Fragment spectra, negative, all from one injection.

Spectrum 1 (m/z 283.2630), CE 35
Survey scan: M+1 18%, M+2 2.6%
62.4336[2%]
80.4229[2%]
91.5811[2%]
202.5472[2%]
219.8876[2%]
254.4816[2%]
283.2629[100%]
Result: The ion is C18H35O2-. A better scan would help confirm this. Eluted at 1670 s.

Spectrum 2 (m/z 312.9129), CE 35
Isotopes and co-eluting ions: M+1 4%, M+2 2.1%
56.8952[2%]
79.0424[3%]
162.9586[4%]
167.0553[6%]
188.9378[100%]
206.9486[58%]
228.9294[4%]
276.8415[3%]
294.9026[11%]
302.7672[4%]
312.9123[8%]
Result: Reads as inorganic or metal-containing ion. (p = 0.80). Eluted at 1666 s.

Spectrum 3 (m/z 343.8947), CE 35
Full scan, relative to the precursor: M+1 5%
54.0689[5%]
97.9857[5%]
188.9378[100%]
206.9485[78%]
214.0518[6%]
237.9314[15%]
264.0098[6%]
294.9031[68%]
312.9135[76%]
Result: Reads as inorganic or metal-containing ion. (p = 0.80). Eluted at 1673 s.

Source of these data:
Organism or sample type: Mus musculus
Mass spectrometer: Thermo Q Exactive Orbitrap
Run details: material: placenta; method: HILIC, polarity switching, 13C-glucose tracing; genotype: Akita (diabetic dam); chromatography: HILIC; SeQuant ZIC-HILIC (150 x 2.1mm,5um)
Data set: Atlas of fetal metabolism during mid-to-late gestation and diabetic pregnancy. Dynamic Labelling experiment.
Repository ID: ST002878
